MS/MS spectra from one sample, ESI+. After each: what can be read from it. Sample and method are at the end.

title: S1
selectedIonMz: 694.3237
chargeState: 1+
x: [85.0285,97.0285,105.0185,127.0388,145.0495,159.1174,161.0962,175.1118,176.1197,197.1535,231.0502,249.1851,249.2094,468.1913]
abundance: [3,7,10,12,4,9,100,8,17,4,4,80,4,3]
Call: Candidate ion formulas, none certain: C38H48NO11+ 0.23. Low-mass fragments fit 159.1174 C12H15+, 127.0388 C6H7O3+, 105.0185 C3H5O4+, 97.0285 C5H5O2+. Elutes at 4.1 min.

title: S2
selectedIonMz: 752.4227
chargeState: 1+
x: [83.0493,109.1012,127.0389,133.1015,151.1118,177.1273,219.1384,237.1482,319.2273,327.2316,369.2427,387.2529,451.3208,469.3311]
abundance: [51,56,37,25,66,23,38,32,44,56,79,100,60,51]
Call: C39H62NO13+; most likely C39H58O13 as [M+NH4]+. No structure assigned. Estimated probability 0.81. Elutes at 4.1 min.
Peak assignments: 469.3311 = C30H45O4+ | 451.3208 = C30H43O3+ | 387.2529 = C24H35O4+ | 369.2427 = C24H33O3+ | 327.2316 = C22H31O2+ | 319.2273 = C20H31O3+ | 237.1482 = C14H21O3+ | 219.1384 = C14H19O2+ | 177.1273 = C12H17O+ | 151.1118 = C10H15O+ | 133.1015 = C10H13+ | 127.0389 = C6H7O3+ | 109.1012 = C8H13+ | 83.0493 = C5H7O+

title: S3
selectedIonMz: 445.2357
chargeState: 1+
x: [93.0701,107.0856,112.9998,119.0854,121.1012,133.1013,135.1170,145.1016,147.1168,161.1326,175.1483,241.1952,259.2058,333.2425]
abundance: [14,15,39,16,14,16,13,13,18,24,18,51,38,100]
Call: C22H38O7P+; most likely C22H37O7P as [M+H]+. No structure assigned. Estimated probability 0.85. Elutes at 4.2 min.
Peak assignments: 333.2425 = C21H33O3+ | 259.2058 = C18H27O+ | 241.1952 = C18H25+ | 175.1483 = C13H19+ | 161.1326 = C12H17+ | 147.1168 = C11H15+ | 145.1016 = C11H13+ | 135.1170 = C10H15+ | 133.1013 = C10H13+ | 121.1012 = C9H13+ | 119.0854 = C9H11+ | 112.9998 = CH6O4P+ | 107.0856 = C8H11+ | 93.0701 = C7H9+
Possible structures for C22H37O7P [M+H]+ (probability): 0.08 CCC=CCC=CCC=CCC=CCCCCC(=O)OCC(O)COP(=O)(O)OC (in silico) | 0.03 CCC=CCC=CCC=CCC=CCCCCC(=O)OC(CO)COP(=O)(O)OC (in silico) | 0.89 something else

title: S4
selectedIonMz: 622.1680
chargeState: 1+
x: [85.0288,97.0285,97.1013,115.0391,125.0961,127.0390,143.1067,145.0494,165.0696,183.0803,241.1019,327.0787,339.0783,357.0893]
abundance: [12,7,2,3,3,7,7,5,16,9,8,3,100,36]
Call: Low-mass fragments fit 143.1067 C8H15O2+, 127.0390 C6H7O3+, 97.0285 C5H5O2+, 85.0288 C4H5O2+. Elutes at 4.1 min.

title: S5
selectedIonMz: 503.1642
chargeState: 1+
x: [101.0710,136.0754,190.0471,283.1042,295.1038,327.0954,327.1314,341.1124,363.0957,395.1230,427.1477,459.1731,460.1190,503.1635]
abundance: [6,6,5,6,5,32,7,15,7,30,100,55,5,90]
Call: Tentative composition C22H28N2NaO10+. This ion alone may not settle the call. Estimated probability 0.75. Elutes at 4.1 min.
Peak assignments: 503.1635 = C22H28N2NaO10+ (precursor) | 459.1731 = C21H28N2NaO8+ | 427.1477 = C20H24N2NaO7+ | 327.1314 = C16H20N2NaO4+ | 327.0954 = C15H16N2NaO5+ | 295.1038 = C11H19O9+ | 190.0471 = C8H9NNaO3+ | 136.0754 = C8H10NO+ | 101.0710 = C4H9N2O+

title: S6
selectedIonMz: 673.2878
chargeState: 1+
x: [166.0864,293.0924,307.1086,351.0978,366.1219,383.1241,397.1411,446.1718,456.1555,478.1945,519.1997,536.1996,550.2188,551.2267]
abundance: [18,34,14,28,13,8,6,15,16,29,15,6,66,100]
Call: C36H41N4O9+; most likely C36H40N4O9 as [M+H]+. No structure assigned. Class: Tetrapyrroles and derivatives. Estimated probability 0.89. Elutes at 4.0 min.
Peak assignments: 551.2267 = C31H35O9+ | 550.2188 = C29H32N3O8+ | 456.1555 = C26H22N3O5+ | 446.1718 = C25H24N3O5+ | 397.1411 = C21H21N2O6+ | 383.1241 = C20H19N2O6+ | 366.1219 = C20H18N2O5+• | 351.0978 = C19H15N2O5+ | 307.1086 = C18H15N2O3+ | 293.0924 = C17H13N2O3+ | 166.0864 = C9H12NO2+

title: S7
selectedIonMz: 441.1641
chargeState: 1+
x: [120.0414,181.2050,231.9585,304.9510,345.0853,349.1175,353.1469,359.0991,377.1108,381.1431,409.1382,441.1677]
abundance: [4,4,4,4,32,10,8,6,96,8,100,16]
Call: Candidate ion formulas, none certain: C21H26N2NaO7+ 0.18. Mass differences fit CH4O to 409.1382. Elutes at 4.1 min.

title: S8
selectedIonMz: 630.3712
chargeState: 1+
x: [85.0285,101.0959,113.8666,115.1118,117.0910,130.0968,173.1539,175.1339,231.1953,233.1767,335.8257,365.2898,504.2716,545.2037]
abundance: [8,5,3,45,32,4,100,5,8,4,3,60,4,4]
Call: Tentative composition C28H56NO14+. Estimated probability 0.62. Elutes at 4.1 min.
Peak assignments: 365.2898 = C19H41O6+ | 231.1953 = C13H27O3+ | 175.1339 = C9H19O3+ | 173.1539 = C10H21O2+ | 117.0910 = C6H13O2+ | 115.1118 = C7H15O+ | 101.0959 = C6H13O+ | 85.0285 = C4H5O2+

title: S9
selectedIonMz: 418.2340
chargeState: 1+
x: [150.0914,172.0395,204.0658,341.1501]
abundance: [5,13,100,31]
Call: Tentative composition C22H32N3O5+. Estimated probability 0.78. Elutes at 4.0 min.
Peak assignments: 341.1501 = C19H21N2O4+ | 204.0658 = C11H10NO3+ | 172.0395 = C10H6NO2+ | 150.0914 = C9H12NO+

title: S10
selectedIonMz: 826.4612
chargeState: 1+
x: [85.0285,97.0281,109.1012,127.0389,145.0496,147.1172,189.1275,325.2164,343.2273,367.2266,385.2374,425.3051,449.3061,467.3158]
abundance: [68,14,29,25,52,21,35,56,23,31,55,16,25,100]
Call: C42H68NO15+; most likely C42H64O15 as [M+NH4]+. No structure assigned. Class: Steroids and steroid derivatives. Estimated probability 0.87. Elutes at 4.0 min.
Peak assignments: 467.3158 = C30H43O4+ | 449.3061 = C30H41O3+ | 425.3051 = C28H41O3+ | 385.2374 = C24H33O4+ | 367.2266 = C24H31O3+ | 343.2273 = C22H31O3+ | 325.2164 = C22H29O2+ | 189.1275 = C13H17O+ | 147.1172 = C11H15+ | 145.0496 = C6H9O4+ | 127.0389 = C6H7O3+ | 109.1012 = C8H13+ | 97.0281 = C5H5O2+ | 85.0285 = C4H5O2+

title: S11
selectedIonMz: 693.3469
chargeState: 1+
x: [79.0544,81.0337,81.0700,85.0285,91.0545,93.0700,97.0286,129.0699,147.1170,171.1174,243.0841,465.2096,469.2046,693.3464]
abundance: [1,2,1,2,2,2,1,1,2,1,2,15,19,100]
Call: Tentative composition C34H54NaO13+. Estimated probability 0.63. Elutes at 4.3 min.
Peak assignments: 693.3464 = C34H54NaO13+ (precursor) | 469.2046 = C21H34NaO10+ | 465.2096 = C22H34NaO9+ | 243.0841 = C9H16NaO6+ | 171.1174 = C13H15+ | 147.1170 = C11H15+ | 129.0699 = C10H9+ | 97.0286 = C5H5O2+ | 93.0700 = C7H9+ | 91.0545 = C7H7+ | 85.0285 = C4H5O2+ | 81.0700 = C6H9+ | 81.0337 = C5H5O+ | 79.0544 = C6H7+

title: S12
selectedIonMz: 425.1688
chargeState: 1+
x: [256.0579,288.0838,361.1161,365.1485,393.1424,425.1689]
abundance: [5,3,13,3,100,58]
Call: Candidate ion formulas, none certain: C21H26N2NaO6+ 0.29. Mass differences fit CH4O to 393.1424. Elutes at 4.1 min.

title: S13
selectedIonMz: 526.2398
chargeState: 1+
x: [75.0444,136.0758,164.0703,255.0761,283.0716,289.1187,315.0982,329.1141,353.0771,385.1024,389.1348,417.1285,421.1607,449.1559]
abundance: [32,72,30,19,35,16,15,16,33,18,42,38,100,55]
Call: Low-mass fragments fit 136.0758 C8H10NO+, 75.0444 C3H7O2+. Possible markers: 136.0758 (tyrosine immonium). Elutes at 4.1 min.

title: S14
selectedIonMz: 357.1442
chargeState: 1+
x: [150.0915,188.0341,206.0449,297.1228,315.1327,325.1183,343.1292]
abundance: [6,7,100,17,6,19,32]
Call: Tentative composition C19H21N2O5+. This scan alone may not settle the call. Estimated probability 0.82. Elutes at 4.1 min.
Peak assignments: 343.1292 = C18H19N2O5+ | 325.1183 = C18H17N2O4+ | 297.1228 = C17H17N2O3+ | 206.0449 = C10H8NO4+ | 188.0341 = C10H6NO3+ | 150.0915 = C9H12NO+

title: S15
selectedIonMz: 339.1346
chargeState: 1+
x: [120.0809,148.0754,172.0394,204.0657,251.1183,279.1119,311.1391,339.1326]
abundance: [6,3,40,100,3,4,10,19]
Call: C19H19N2O4+; most likely C19H18N2O4 as [M+H]+. No structure assigned. Estimated probability 0.88. Elutes at 4.1 min.
Peak assignments: 339.1326 = C19H19N2O4+ (precursor) | 311.1391 = C18H19N2O3+ | 204.0657 = C11H10NO3+ | 172.0394 = C10H6NO2+ | 120.0809 = C8H10N+

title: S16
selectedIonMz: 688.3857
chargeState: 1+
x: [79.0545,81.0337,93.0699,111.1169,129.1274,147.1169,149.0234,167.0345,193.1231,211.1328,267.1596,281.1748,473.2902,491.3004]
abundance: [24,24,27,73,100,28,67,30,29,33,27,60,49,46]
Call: Candidate ion formulas, none certain: C41H54NO8+ 0.43. Low-mass fragments fit 147.1169 C11H15+, 129.1274 C8H17O+, 111.1169 C8H15+, 93.0699 C7H9+, 81.0337 C5H5O+, 79.0545 C6H7+. Elutes at 4.3 min.

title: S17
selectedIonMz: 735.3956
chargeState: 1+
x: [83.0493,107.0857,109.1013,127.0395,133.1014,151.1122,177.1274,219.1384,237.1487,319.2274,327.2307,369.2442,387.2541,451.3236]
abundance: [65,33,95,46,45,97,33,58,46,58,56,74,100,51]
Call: Tentative composition C39H59O13+. Estimated probability 0.63. Elutes at 4.1 min.
Peak assignments: 387.2541 = C24H35O4+ | 319.2274 = C20H31O3+ | 237.1487 = C14H21O3+ | 219.1384 = C14H19O2+ | 177.1274 = C12H17O+ | 151.1122 = C10H15O+ | 133.1014 = C10H13+ | 127.0395 = C6H7O3+ | 109.1013 = C8H13+ | 107.0857 = C8H11+ | 83.0493 = C5H7O+

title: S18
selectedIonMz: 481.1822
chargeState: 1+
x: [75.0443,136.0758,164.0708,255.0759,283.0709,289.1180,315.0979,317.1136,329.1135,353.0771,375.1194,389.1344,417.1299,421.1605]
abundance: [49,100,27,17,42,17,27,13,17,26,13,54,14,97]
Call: Tentative composition C22H29N2O10+. Estimated probability 0.77. Elutes at 4.1 min.
Peak assignments: 421.1605 = C20H25N2O8+ | 417.1299 = C20H21N2O8+ | 389.1344 = C19H21N2O7+ | 375.1194 = C18H19N2O7+ | 329.1135 = C17H17N2O5+ | 317.1136 = C16H17N2O5+ | 315.0979 = C16H15N2O5+ | 289.1180 = C15H17N2O4+ | 255.0759 = C14H11N2O3+ | 164.0708 = C9H10NO2+ | 136.0758 = C8H10NO+ | 75.0443 = C3H7O2+

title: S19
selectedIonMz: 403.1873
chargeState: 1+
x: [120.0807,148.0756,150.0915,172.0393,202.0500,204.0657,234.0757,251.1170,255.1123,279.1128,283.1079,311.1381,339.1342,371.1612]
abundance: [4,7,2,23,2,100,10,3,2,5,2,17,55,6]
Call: Candidate ion formulas, none certain: C21H27N2O6+ 0.25. Elutes at 4.1 min.

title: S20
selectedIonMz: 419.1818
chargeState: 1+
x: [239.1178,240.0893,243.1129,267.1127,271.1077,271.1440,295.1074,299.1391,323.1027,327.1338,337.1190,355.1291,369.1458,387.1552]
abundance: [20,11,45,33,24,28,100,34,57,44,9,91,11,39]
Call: Candidate ion formulas, none certain: C21H27N2O7+ 0.56. If right, neutral C21H26N2O7, [M+H]+. Assuming C21H27N2O7+: main product ions: 387.1552 C20H23N2O6+, 369.1458 C20H21N2O5+, 355.1291 C19H19N2O5+, 337.1190 C19H17N2O4+, 327.1338 C18H19N2O4+, 323.1027 C18H15N2O4+, 299.1391 C17H19N2O3+, 271.1440 C16H19N2O2+, 271.1077 C15H15N2O3+, 267.1127 C16H15N2O2+, 243.1129 C14H15N2O2+, 239.1178 C15H15N2O+. Mass differences fit CH4O to 387.1552, C6H12O6 to 239.1178. Elutes at 4.1 min.

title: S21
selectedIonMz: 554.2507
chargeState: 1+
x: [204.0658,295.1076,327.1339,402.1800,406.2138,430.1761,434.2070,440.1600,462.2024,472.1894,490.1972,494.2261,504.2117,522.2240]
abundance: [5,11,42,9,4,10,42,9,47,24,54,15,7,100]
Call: Candidate ion formulas, none certain: C29H36N3O8+ 0.22. Mass differences fit CH4O to 522.2240. Elutes at 4.3 min.

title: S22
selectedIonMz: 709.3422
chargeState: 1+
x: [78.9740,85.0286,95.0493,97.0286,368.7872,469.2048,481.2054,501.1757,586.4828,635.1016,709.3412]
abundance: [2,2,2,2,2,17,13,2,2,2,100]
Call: Low-mass fragments fit 97.0286 C5H5O2+, 95.0493 C6H7O+, 85.0286 C4H5O2+. Elutes at 4.1 min.

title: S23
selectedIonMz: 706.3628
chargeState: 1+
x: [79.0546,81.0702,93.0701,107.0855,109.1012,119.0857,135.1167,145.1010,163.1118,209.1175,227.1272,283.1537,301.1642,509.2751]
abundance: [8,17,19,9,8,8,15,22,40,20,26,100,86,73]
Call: C33H56NO15+; most likely C33H52O15 as [M+NH4]+. No structure assigned. Estimated probability 0.90. Elutes at 4.1 min.
Peak assignments: 509.2751 = C27H41O9+ | 301.1642 = C15H25O6+ | 283.1537 = C15H23O5+ | 227.1272 = C12H19O4+ | 209.1175 = C12H17O3+ | 163.1118 = C11H15O+ | 145.1010 = C11H13+ | 135.1167 = C10H15+ | 119.0857 = C9H11+ | 109.1012 = C8H13+ | 107.0855 = C8H11+ | 93.0701 = C7H9+ | 81.0702 = C6H9+ | 79.0546 = C6H7+

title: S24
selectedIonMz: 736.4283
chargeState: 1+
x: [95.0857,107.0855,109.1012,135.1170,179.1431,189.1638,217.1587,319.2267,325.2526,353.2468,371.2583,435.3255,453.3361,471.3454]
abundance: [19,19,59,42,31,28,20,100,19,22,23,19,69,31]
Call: C39H62NO12+; most likely C39H58O12 as [M+NH4]+. No structure assigned. Estimated probability 0.87. Elutes at 4.2 min.
Peak assignments: 471.3454 = C30H47O4+ | 453.3361 = C30H45O3+ | 435.3255 = C30H43O2+ | 371.2583 = C24H35O3+ | 353.2468 = C24H33O2+ | 325.2526 = C23H33O+ | 319.2267 = C20H31O3+ | 217.1587 = C15H21O+ | 189.1638 = C14H21+ | 179.1431 = C12H19O+ | 135.1170 = C10H15+ | 109.1012 = C8H13+ | 107.0855 = C8H11+ | 95.0857 = C7H11+

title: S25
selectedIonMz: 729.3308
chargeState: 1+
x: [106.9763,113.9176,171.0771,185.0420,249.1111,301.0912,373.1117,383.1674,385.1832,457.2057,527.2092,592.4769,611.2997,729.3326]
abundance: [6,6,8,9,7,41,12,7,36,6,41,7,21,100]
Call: C33H54NaO16+; most likely C33H54O16 as [M+Na]+. No structure assigned. This ion alone may not settle the call. Estimated probability 0.81. Elutes at 4.0 min.
Peak assignments: 729.3326 = C33H54NaO16+ (precursor) | 527.2092 = C23H36NaO12+ | 385.1832 = C17H30NaO8+ | 383.1674 = C17H28NaO8+ | 301.0912 = C13H17O8+ | 185.0420 = C6H10NaO5+

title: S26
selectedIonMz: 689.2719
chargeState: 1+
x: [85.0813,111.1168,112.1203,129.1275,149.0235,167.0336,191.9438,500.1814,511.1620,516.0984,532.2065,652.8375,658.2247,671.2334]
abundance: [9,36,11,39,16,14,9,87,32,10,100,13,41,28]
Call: Low-mass fragments fit 129.1275 C8H17O+, 111.1168 C8H15+. Elutes at 4.3 min.

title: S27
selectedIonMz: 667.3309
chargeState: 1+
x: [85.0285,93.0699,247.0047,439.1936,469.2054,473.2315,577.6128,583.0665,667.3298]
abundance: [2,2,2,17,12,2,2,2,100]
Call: Tentative composition C32H52NaO13+. Estimated probability 0.68. Elutes at 4.0 min.
Peak assignments: 667.3298 = C32H52NaO13+ (precursor) | 439.1936 = C20H32NaO9+ | 93.0699 = C7H9+ | 85.0285 = C4H5O2+

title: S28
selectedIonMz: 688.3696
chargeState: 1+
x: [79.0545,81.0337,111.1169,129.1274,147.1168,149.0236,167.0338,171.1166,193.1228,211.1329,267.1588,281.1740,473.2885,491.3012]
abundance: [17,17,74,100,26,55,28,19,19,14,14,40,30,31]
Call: Candidate ion formulas, none certain: C37H54NO11+ 0.61. If right, neutral C37H50O11, [M+NH4]+. Assuming C37H54NO11+: main product ions: 491.3012 C28H43O7+, 473.2885 C28H41O6+, 281.1740 C16H25O4+, 267.1588 C15H23O4+, 211.1329 C12H19O3+, 193.1228 C12H17O2+, 171.1166 C13H15+, 167.0338 C8H7O4+, 149.0236 C8H5O3+, 147.1168 C11H15+, 129.1274 C8H17O+, 111.1169 C8H15+, 81.0337 C5H5O+, 79.0545 C6H7+. Elutes at 4.3 min.

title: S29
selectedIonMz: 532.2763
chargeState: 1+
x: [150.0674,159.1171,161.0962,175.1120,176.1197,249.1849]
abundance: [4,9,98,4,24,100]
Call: Candidate ion formulas, none certain: C25H42NO11+ 0.79. If right, neutral C25H38O11, [M+NH4]+. Assuming C25H42NO11+: fragment formulas: 249.1849 C16H25O2+, 161.0962 C11H13O+, 159.1171 C12H15+. Elutes at 4.3 min.

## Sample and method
Sample origin: Cucumis melo
Mass spectrometer: Q Exactive
Sample: material: leaf 5; treatment: uninoculated control
Data set: bacterized plants
